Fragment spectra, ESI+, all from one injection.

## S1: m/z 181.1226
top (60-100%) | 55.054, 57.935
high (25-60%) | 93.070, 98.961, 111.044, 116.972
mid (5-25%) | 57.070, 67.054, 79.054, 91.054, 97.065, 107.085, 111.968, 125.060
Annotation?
Precursor loses C4H8 to 125.060. C11H17O2+; most likely C11H16O2 as [M+H]+. No structure assigned. tR 509 s.
Ranked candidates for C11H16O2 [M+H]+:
- Dihydroactinidiolide, CC1(C)CCCC2(C)OC(=O)C=C12 5%
- 3,4-dimethyl-1-oxaspiro[4.5]dec-3-en-2-one, CC1=C(C)C2(CCCCC2)OC1=O 5%
- something else 90%

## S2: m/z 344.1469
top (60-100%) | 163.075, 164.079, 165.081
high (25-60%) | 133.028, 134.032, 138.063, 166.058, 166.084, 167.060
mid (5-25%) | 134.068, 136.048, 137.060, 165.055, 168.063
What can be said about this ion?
Low-mass fragments fit 137.060 C8H9O2+. tR 518 s.

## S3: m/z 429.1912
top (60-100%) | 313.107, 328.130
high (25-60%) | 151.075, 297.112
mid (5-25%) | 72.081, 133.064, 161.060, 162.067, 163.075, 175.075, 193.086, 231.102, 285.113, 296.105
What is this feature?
Fragment formulas: 313.107 C18H17O5+, 151.075 C9H11O2+. Tentative composition C24H29O7+. tR 514 s.

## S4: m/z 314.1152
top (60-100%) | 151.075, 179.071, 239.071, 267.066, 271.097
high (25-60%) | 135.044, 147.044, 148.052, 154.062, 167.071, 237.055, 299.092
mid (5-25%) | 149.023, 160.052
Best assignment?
Tentative formulas, best first: C14H21NO5P+ (100% of fragment height). The first would be C14H20NO5P as [M+H]+. If C14H21NO5P+: main product ions: 154.062 C4H13NO3P+, 151.075 C9H11O2+, 147.044 C9H7O2+, 135.044 C8H7O2+. tR 501 s.

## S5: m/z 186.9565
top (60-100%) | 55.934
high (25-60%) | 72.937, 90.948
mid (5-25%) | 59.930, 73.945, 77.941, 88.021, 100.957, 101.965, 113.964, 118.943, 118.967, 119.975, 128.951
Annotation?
Likely inorganic or metal-containing ion. tR 515 s.

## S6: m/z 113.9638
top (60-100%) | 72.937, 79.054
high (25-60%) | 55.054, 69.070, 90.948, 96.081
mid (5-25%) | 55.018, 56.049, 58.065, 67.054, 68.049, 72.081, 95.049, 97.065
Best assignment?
Unassigned. tR 503 s.

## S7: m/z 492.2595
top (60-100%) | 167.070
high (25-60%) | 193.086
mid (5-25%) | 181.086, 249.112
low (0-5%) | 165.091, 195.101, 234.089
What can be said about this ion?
Fragments: 249.112 C14H17O4+, 195.101 C11H15O3+, 193.086 C11H13O3+, 181.086 C10H13O3+, 167.070 C9H11O3+, 165.091 C10H13O2+. Tentative composition C26H38NO8+. tR 507 s.

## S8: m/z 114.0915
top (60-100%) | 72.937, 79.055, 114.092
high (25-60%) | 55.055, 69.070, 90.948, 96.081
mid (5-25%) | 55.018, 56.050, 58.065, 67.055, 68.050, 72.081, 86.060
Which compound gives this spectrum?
Precursor loses H2O to 96.081, H2O + NH3 to 79.055, CH3NO to 69.070, C2H6O to 68.050. Peaks explained: 96.081 C6H10N+, 79.055 C6H7+, 69.070 C5H9+, 68.050 C4H6N+, 58.065 C3H8N+, 55.055 C4H7+. C6H12NO+; most likely C6H11NO as [M+H]+. No structure assigned. tR 504 s.
Ranked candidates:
- Caprolactam, OC1=NCCCCC1 as [M+H]+ 12%
- Aminocaproic acid, NCCCCCC(=O)O as [M+H-H2O]+ 4%
- Leucine, CC(C)CC(N)C(=O)O as [M+H-H2O]+ 4%
- 3-iminohexan-2-one, CCCC(=N)C(C)=O as [M+H]+ 3%
- something else 77%

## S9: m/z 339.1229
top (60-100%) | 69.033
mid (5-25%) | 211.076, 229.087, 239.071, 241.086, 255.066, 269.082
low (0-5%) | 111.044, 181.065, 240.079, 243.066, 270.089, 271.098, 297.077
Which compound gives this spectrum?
C20H19O5+; most likely C20H18O5 as [M+H]+. No structure assigned. tR 511 s.

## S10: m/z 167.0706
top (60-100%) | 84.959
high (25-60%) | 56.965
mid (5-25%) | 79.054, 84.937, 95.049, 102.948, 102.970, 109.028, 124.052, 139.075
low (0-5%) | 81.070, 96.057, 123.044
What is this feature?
Likely calcium adduct ion: CaC3H15N2O3+. tR 507 s.

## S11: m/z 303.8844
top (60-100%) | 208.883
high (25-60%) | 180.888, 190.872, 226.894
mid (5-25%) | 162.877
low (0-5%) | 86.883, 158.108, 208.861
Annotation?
Likely inorganic or metal-containing ion. tR 504 s.

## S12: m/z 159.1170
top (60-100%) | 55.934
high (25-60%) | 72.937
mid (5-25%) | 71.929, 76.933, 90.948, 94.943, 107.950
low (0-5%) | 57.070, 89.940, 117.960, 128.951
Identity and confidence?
Ion formula C12H15+; adduct and structure open. Possibly formed in the source. Some main peaks are unassigned, so the spectrum may be mixed. tR 510 s.

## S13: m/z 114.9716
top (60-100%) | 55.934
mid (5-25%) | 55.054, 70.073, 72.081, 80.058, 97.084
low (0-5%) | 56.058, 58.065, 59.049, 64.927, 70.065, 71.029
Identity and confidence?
Likely iron adduct ion: FeC2H5NO+. tR 511 s.

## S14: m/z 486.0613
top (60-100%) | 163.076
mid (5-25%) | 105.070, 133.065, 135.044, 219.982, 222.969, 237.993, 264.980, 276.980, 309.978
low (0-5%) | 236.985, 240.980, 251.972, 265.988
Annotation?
Low-mass fragments fit 105.070 C8H9+. Tentative formulas, best first: C21H16N3O9S+ (100% of fragment height). tR 516 s.

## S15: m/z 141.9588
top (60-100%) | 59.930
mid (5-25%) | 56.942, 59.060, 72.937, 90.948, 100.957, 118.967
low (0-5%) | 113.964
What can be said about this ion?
Likely inorganic or metal-containing ion. tR 515 s.

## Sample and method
Organism: Piper
MS platform: Orbitrap ID-X
Preparation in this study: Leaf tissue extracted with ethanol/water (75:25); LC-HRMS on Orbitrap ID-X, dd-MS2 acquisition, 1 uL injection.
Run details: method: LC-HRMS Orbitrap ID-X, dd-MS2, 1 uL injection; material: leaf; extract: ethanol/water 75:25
Data set: Piper Plants LC-HRMS Screening
